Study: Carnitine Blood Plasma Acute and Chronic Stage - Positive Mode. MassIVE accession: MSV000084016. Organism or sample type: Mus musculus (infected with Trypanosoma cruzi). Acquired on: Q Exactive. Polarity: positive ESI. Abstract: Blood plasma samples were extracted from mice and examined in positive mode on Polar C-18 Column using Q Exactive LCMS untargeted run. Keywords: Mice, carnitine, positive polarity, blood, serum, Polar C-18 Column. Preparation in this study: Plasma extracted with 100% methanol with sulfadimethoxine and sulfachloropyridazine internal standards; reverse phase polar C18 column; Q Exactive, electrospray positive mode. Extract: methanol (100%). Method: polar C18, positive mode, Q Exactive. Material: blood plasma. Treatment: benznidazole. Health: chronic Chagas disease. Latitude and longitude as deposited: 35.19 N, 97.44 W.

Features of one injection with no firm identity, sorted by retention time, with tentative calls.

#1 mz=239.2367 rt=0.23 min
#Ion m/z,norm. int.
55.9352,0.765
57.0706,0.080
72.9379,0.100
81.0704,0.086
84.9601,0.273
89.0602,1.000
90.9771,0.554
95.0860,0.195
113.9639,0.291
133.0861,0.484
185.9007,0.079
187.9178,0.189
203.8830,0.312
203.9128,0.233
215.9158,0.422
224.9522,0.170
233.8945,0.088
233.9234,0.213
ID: Composition C16H31O+; not identified further. This scan alone may not settle the call. Some main peaks are unassigned, so the spectrum may be mixed.

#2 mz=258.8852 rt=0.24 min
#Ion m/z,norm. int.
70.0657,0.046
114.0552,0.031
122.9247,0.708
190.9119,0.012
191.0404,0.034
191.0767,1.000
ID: Reads as inorganic or metal-containing ion. This scan alone may not settle the call.

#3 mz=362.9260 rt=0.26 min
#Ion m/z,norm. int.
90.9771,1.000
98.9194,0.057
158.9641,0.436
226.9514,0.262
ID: Reads as inorganic or metal-containing ion.

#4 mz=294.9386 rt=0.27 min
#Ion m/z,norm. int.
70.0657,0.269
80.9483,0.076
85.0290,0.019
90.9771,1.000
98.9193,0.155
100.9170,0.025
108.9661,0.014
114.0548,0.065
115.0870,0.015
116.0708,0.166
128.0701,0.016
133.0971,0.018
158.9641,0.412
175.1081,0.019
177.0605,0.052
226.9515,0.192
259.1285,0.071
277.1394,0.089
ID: Reads as inorganic or metal-containing ion.

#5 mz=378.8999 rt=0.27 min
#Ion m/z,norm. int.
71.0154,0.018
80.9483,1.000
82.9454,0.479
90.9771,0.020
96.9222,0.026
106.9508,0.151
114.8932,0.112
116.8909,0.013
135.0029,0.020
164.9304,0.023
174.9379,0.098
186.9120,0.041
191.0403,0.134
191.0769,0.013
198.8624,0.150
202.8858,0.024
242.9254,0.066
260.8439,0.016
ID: Reads as inorganic or metal-containing ion.

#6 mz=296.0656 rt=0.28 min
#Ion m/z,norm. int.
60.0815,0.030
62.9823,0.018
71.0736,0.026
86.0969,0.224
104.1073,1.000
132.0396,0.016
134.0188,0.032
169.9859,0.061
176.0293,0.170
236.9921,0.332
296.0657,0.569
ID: Likely Glycero-3-phosphocholine, C[N+](C)(C)CCOP(=O)([O-])OCC(O)CO (C8H20NO6P, [M+K]+).
Chance of each structure for C8H20NO6P [M+K]+: Glycero-3-phosphocholine, C[N+](C)(C)CCOP(=O)([O-])OCC(O)CO 78%; other 22%
Fragment ions: 296.0657 C8H20KNO6P+ precursor; 104.1073 C5H14NO+ choline; 86.0969 C5H12N+

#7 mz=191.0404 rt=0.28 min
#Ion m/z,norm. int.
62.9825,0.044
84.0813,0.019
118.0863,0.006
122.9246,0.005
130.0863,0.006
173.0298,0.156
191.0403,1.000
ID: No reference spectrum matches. Formula: undetermined. Precursor loses H2O to 173.0298.

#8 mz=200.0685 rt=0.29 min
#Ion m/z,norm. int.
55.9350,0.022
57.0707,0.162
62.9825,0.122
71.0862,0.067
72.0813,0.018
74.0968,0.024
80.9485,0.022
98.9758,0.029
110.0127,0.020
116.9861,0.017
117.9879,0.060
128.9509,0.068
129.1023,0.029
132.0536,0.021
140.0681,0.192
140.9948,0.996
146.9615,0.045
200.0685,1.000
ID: Likely formula C7H15NO3 ([M+K]+, ion C7H15KNO3+). Another ion of the same compound would help confirm this.
Fragment ions: 200.0685 C7H15KNO3+ precursor; 140.9948 C4H6KO3+ (loss of C3H9N); 71.0862 C5H11+; 57.0707 C4H9+
